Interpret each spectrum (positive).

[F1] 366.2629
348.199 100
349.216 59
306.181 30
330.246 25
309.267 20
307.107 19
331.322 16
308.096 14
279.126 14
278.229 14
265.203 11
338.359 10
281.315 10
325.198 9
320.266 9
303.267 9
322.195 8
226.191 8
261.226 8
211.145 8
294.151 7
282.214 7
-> Ion formula probably C21H36NO4+. Some main peaks are unassigned, so the spectrum may be mixed. Eluted at 1781 s.

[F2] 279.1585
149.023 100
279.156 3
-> C16H23O4+; most likely C16H22O4 as [M+H]+. No structure assigned. Likely class: Benzene and substituted derivatives. A better scan would help confirm this. Estimated probability 0.72. Eluted at 1814 s.
Structure candidates for C16H22O4 [M+H]+, most likely first: Dibutyl phthalate, CCCCOC(=O)c1ccccc1C(=O)OCCCC: 25%; Diisobutyl phthalate, CC(C)COC(=O)c1ccccc1C(=O)OCC(C)C: 7%; Octyl hydrogen phthalate, CCCCCCCCOC(=O)c1ccccc1C(=O)O: 6%; not listed: 62%
Fragment ions: 279.156 C16H23O4+ precursor; 149.023 C8H5O3+

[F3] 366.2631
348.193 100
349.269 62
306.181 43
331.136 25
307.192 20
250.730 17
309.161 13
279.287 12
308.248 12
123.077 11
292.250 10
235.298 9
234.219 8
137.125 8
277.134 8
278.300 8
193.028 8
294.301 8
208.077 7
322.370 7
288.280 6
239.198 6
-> Composition C21H36NO4+; not identified further. A better scan would help confirm this. Some main peaks are unassigned, so the spectrum may be mixed. Eluted at 1904 s.

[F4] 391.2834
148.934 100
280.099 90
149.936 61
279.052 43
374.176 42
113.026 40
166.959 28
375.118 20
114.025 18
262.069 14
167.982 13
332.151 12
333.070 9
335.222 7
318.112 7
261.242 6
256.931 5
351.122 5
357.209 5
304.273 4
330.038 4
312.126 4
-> Ion formula probably C24H39O4+. A better scan would help confirm this. Some main peaks are unassigned, so the spectrum may be mixed. Eluted at 1889 s.

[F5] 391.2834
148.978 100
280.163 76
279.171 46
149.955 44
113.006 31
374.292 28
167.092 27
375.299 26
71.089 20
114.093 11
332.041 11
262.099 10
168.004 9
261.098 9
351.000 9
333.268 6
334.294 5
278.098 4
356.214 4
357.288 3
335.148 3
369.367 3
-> Ion formula probably C24H39O4+. A better scan would help confirm this. Some main peaks are unassigned, so the spectrum may be mixed. Eluted at 1836 s.

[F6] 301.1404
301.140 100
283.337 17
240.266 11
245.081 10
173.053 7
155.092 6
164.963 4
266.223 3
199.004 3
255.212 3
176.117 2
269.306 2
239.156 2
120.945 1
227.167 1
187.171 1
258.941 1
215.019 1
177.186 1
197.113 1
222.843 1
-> Ion formula probably C16H22NaO4+. A better scan would help confirm this. Eluted at 1840 s.

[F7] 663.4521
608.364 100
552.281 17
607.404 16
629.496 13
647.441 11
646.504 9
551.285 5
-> Composition C42H64O4P+; not identified further. A better scan would help confirm this. Some main peaks are unassigned, so the spectrum may be mixed. Eluted at 1879 s.

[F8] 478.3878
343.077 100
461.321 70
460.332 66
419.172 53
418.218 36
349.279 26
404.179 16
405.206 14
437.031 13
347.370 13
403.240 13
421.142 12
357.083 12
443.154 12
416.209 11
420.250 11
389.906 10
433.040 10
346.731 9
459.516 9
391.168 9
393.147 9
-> Ion formula probably C29H52NO4+. A better scan would help confirm this. Some main peaks are unassigned, so the spectrum may be mixed. Eluted at 1832 s.

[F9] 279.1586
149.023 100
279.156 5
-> C16H23O4+; most likely C16H22O4 as [M+H]+. No structure assigned. Likely class: Benzene and substituted derivatives. Estimated probability 0.85. Eluted at 1922 s.
Structure candidates for C16H22O4 [M+H]+, most likely first: Dibutyl phthalate, CCCCOC(=O)c1ccccc1C(=O)OCCCC: 26%; Octyl hydrogen phthalate, CCCCCCCCOC(=O)c1ccccc1C(=O)O: 6%; Diisobutyl phthalate, CC(C)COC(=O)c1ccccc1C(=O)OCC(C)C: 6%; not listed: 62%
Fragment ions: 149.023 C8H5O3+

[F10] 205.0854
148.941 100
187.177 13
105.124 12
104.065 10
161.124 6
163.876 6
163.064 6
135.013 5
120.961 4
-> Ion formula probably C12H13O3+. A better scan would help confirm this. Some main peaks are unassigned, so the spectrum may be mixed. Eluted at 1868 s.

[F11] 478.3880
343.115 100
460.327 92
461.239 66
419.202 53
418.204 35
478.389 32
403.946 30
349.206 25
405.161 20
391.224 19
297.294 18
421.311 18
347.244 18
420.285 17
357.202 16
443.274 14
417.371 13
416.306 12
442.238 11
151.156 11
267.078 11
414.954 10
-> Ion formula probably C29H52NO4+. A better scan would help confirm this. Some main peaks are unassigned, so the spectrum may be mixed. Eluted at 1796 s.

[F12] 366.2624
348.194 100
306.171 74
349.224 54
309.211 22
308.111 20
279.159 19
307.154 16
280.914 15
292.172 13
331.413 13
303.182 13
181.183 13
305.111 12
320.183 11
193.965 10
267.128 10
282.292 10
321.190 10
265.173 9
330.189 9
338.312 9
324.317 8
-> Ion formula probably C21H36NO4+. A better scan would help confirm this. Some main peaks are unassigned, so the spectrum may be mixed. Eluted at 1839 s.

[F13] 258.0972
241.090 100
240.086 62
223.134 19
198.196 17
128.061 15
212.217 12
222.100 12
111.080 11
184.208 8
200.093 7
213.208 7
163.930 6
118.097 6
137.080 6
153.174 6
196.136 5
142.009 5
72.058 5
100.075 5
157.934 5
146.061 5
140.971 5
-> Neutral losses: H2O to 240.086. Low-mass fragments fit 118.097 C4H12N3O+. No formula scored well. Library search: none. Eluted at 1852 s.

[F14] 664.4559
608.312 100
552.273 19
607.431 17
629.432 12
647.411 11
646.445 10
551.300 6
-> Composition C42H64O4P+; not identified further. The selected precursor is its M+1 isotope peak. Eluted at 1892 s.

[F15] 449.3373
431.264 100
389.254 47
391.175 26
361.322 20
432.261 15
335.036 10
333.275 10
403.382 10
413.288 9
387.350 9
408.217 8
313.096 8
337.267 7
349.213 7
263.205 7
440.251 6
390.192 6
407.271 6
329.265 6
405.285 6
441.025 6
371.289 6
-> Ion formula probably C26H45N2O4+. A better scan would help confirm this. Some main peaks are unassigned, so the spectrum may be mixed. Eluted at 1907 s.

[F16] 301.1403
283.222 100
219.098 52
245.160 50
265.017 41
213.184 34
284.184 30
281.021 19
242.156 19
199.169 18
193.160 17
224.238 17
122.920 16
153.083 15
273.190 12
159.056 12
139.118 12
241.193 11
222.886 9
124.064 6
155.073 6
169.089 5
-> Ion formula probably C16H22NaO4+. A better scan would help confirm this. Eluted at 1814 s.

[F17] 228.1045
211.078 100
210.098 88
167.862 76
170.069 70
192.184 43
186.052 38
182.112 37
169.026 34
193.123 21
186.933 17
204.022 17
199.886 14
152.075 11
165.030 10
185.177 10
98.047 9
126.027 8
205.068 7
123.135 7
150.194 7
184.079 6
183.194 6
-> Ion formula probably C11H18NO2S+. Some main peaks are unassigned, so the spectrum may be mixed. Eluted at 1833 s.

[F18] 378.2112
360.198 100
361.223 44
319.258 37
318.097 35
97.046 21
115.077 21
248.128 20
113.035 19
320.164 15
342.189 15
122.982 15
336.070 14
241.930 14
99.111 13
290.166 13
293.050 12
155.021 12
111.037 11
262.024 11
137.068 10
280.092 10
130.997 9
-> Ion formula probably C17H32NO8+. A better scan would help confirm this. Some main peaks are unassigned, so the spectrum may be mixed. Eluted at 1932 s.

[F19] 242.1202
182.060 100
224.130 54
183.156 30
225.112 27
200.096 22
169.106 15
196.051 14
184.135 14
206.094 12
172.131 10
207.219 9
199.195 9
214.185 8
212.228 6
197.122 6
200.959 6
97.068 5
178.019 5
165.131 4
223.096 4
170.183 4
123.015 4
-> Ion formula probably C12H20NO2S+. A better scan would help confirm this. Some main peaks are unassigned, so the spectrum may be mixed. Eluted at 1790 s.

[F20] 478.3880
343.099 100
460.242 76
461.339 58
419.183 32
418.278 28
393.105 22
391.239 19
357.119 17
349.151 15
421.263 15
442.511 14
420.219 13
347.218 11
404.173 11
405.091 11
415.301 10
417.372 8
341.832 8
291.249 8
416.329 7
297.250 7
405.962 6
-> Ion formula probably C29H52NO4+. A better scan would help confirm this. Some main peaks are unassigned, so the spectrum may be mixed. Eluted at 1877 s.

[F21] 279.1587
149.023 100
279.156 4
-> C16H23O4+; most likely C16H22O4 as [M+H]+. No structure assigned. Likely class: Benzene and substituted derivatives. Estimated probability 0.83. Eluted at 1854 s.
Structure candidates for C16H22O4 [M+H]+, most likely first: Diisobutyl phthalate, CC(C)COC(=O)c1ccccc1C(=O)OCC(C)C: 26%; Octyl hydrogen phthalate, CCCCCCCCOC(=O)c1ccccc1C(=O)O: 6%; Dibutyl phthalate, CCCCOC(=O)c1ccccc1C(=O)OCCCC: 6%; not listed: 62%
Fragment ions: 279.156 C16H23O4+ precursor; 149.023 C8H5O3+

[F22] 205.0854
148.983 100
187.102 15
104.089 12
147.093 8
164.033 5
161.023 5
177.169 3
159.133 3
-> Ion formula probably C12H13O3+. A better scan would help confirm this. Some main peaks are unassigned, so the spectrum may be mixed. Eluted at 1828 s.

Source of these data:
Acquired on: LTQ Velos ETD
Method: LC-MS/MS lipidomics positive mode
Run type: blank
Data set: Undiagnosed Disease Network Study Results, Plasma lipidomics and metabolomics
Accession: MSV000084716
